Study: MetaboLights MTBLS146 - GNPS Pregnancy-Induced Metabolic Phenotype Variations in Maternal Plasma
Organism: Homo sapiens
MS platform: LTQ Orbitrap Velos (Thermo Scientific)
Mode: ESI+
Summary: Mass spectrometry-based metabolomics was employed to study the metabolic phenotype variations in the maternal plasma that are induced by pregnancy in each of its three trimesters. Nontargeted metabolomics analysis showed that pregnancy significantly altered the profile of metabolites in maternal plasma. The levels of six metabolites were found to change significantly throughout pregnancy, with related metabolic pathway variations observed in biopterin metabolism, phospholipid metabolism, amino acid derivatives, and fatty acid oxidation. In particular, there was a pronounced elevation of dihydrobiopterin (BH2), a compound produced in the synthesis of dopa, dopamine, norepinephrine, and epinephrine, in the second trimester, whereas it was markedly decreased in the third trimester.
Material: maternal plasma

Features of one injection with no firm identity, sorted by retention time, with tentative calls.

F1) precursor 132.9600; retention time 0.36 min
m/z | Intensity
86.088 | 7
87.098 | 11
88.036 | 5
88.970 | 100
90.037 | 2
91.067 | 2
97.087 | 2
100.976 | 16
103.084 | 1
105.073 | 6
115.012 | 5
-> Reads as inorganic or metal-containing ion. This scan alone may not settle the call. Confidence 0.78.

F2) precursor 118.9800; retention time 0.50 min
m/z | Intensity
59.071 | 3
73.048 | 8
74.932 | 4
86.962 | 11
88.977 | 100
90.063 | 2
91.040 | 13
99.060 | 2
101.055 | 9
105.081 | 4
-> Reads as inorganic or metal-containing ion. This scan alone may not settle the call. Confidence 0.78.

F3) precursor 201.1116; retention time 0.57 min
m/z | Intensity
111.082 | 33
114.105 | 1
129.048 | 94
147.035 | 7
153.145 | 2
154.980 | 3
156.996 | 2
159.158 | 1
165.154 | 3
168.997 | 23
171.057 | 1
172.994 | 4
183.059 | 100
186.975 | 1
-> Tentative composition C10H17O4+. This scan alone may not settle the call. Some main peaks are unassigned, so the spectrum may be mixed.

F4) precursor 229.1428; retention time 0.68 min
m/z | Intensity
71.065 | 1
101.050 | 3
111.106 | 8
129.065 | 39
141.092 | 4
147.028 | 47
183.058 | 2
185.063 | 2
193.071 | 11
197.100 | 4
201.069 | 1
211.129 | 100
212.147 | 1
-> Tentative composition C12H21O4+. This scan alone may not settle the call.

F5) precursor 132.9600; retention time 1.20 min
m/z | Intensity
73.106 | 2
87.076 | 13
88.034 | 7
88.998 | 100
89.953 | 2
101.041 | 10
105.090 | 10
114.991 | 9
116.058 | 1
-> Reads as inorganic or metal-containing ion. This scan alone may not settle the call. Confidence 0.78.

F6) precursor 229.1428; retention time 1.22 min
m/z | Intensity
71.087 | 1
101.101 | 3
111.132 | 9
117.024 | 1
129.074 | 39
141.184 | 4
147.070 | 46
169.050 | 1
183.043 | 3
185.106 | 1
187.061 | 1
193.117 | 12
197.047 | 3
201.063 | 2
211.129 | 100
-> Tentative composition C12H21O4+. This scan alone may not settle the call.

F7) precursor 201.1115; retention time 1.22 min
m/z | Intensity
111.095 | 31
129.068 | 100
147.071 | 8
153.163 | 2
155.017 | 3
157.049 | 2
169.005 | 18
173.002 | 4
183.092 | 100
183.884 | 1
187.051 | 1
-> Tentative composition C10H17O4+. This scan alone may not settle the call. Some main peaks are unassigned, so the spectrum may be mixed.

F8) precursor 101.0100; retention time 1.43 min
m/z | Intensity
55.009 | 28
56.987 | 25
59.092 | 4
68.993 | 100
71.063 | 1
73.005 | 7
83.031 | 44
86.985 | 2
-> Reads as inorganic or metal-containing ion. This scan alone may not settle the call. Confidence 0.78.

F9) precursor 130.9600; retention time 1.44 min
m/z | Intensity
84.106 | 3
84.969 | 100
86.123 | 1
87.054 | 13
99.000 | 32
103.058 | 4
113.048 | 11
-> Reads as inorganic or metal-containing ion. This scan alone may not settle the call. Confidence 0.78.

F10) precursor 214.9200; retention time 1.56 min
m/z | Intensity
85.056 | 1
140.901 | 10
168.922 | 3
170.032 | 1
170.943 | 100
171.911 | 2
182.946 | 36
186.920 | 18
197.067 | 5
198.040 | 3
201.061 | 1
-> Reads as inorganic or metal-containing ion. Confidence 0.80.

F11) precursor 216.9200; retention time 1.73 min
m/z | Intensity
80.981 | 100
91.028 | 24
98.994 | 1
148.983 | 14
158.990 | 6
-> Reads as inorganic or metal-containing ion. Confidence 0.80.

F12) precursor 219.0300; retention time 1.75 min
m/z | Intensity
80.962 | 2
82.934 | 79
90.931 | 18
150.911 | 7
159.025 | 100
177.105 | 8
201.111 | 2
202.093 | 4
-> Reads as inorganic or metal-containing ion. This scan alone may not settle the call. Confidence 0.78.

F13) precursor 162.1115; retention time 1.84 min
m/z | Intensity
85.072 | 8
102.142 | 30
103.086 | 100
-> Tentative composition C7H16NO3+. This scan alone may not settle the call. Some main peaks are unassigned, so the spectrum may be mixed.

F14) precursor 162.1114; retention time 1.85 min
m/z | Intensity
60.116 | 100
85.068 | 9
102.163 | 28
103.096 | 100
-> Tentative composition C7H16NO3+. This scan alone may not settle the call. Some main peaks are unassigned, so the spectrum may be mixed.

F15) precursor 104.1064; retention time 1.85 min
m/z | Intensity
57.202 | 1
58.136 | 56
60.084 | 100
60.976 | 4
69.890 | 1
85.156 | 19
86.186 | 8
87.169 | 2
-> Tentative composition C5H14NO+. Some main peaks are unassigned, so the spectrum may be mixed.

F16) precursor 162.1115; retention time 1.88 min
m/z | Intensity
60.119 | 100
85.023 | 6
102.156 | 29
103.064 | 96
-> Tentative composition C7H16NO3+. This scan alone may not settle the call. Some main peaks are unassigned, so the spectrum may be mixed.

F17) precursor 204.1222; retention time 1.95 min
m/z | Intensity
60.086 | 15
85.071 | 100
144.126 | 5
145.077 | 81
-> Ion formula C9H18NO4+; adduct and structure open. This scan alone may not settle the call. Some main peaks are unassigned, so the spectrum may be mixed.

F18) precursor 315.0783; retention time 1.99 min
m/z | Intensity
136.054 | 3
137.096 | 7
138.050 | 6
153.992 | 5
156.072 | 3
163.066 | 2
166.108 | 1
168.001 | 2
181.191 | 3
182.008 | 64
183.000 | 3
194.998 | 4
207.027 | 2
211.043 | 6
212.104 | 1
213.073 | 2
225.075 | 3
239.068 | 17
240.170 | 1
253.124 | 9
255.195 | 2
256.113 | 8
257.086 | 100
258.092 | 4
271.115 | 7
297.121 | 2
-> [M+Na]+ of C10H16N2O8, probably EDTA, O=C(O)CN(CCN(CC(=O)O)CC(=O)O)CC(=O)O. This scan alone may not settle the call. Confidence 0.87.
Peak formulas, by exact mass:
  137.096: C9H13O+ loss of CH3N2NaO7
  182.008: C7H4NO5+ loss of C3H12NNaO3
  211.043: C6H11O8+ loss of C4H5N2Na
  239.068: C10H11N2O5+ loss of H5NaO3
Structure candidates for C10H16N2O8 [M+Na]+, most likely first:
  EDTA, O=C(O)CN(CCN(CC(=O)O)CC(=O)O)CC(=O)O 0.87
  none of these 0.13

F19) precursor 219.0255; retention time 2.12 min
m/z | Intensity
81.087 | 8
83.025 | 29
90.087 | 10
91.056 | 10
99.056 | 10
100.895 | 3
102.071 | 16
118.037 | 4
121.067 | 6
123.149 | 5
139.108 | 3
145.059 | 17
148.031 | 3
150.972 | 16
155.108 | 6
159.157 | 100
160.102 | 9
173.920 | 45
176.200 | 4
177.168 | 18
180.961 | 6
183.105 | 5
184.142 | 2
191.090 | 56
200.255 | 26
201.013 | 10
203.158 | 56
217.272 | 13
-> Reads as inorganic or metal-containing ion. This scan alone may not settle the call. Confidence 0.75.
